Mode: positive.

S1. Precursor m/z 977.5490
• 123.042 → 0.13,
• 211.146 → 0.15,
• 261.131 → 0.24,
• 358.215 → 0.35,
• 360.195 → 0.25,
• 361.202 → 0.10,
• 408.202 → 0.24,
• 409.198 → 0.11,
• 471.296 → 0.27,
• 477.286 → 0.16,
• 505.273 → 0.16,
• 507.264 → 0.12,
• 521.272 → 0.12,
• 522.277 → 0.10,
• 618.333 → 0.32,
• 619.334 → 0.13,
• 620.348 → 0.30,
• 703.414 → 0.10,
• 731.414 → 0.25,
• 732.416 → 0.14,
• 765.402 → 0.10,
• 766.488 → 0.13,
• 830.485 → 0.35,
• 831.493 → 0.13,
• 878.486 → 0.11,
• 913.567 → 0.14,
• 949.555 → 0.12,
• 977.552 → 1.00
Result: [M+H]+ of C51H76N8O9S; best candidate, uncertain: CCC(C)C1N=C(O)C(Cc2ccccc2)N=C(O)C(CC(C)C)N=C(O)C2CCCN2C(=O)C(Cc2ccccc2)N=C(O)C(C(C)C)N=C(O)C(CC(C)C)N=C(O)C(CC[S+](C)[O-])N=C1O. Estimated probability 0.68. Retention time: 372 s.
Ranked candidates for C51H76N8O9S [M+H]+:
CCC(C)C1N=C(O)C(Cc2ccccc2)N=C(O)C(CC(C)C)N=C(O)C2CCCN2C(=O)C(Cc2ccccc2)N=C(O)C(C(C)C)N=C(O)C(CC(C)C)N=C(O)C(CC[S+](C)[O-])N=C1O: 0.68
something else: 0.32
Peaks:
m/z 977.552 C51H77N8O9S+ (precursor)
m/z 949.555 C50H77N8O8S+ (CO lost)
m/z 878.486 C46H68N7O8S+ (C5H9NO lost)

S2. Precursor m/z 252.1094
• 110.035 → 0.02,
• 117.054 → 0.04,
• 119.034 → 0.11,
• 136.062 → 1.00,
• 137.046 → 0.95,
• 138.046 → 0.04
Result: [M+H]+ of C10H13N5O3; best candidate, uncertain: Deoxyadenosine, Nc1ncnc2c1ncn2C1CC(O)C(CO)O1. Estimated probability 0.59. Retention time: 24 s.
Ranked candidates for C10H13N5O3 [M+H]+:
Deoxyadenosine, Nc1ncnc2c1ncn2C1CC(O)C(CO)O1: 0.59
5'-deoxyadenosine, CC1OC(n2cnc3c(N)ncnc32)C(O)C1O: 0.04
cordycepin, Nc1ncnc2c1ncn2C1OC(CO)CC1O: 0.04
something else: 0.33
Peaks:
m/z 136.062 C5H6N5+ (C5H8O3 lost)
m/z 119.034 C5H3N4+ (C5H11NO3 lost)

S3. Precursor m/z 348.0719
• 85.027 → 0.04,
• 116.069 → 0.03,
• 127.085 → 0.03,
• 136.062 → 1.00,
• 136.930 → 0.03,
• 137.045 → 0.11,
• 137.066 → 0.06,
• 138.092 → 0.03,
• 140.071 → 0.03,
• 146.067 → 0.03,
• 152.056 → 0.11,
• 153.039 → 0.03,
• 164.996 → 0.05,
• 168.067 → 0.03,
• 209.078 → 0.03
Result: [M+H]+ of C10H14N5O7P, probably adenosine 5'-monophosphate, Nc1ncnc2c1ncn2C1OC(COP(=O)(O)O)C(O)C1O. Estimated probability 0.75. Retention time: 20 s.
Ranked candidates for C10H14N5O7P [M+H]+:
adenosine 5'-monophosphate, Nc1ncnc2c1ncn2C1OC(COP(=O)(O)O)C(O)C1O: 0.75
2'-Adenylic acid, Nc1ncnc2c1ncn2C1OC(CO)C(O)C1OP(=O)(O)O: 0.05
3'-AMP, Nc1ncnc2c1ncn2C1OC(CO)C(OP(=O)(O)O)C1O: 0.04
7-(5-O-phosphono-ribofuranosyl)-7H-purin-2-amine, N=c1nc2ncn(C3OC(COP(=O)(O)O)C(O)C3O)c2c[nH]1: 0.03
something else: 0.13
Peaks:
m/z 136.062 C5H6N5+ protonated adenine

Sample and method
Organism or sample type: Ceratotherium simum simum
MS platform: maXis
Preparation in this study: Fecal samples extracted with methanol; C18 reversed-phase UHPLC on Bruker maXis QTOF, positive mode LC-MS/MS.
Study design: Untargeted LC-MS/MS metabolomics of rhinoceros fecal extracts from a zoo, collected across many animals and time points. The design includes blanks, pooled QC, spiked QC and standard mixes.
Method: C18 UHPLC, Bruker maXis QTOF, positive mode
Material: feces
Extract: methanol
Title: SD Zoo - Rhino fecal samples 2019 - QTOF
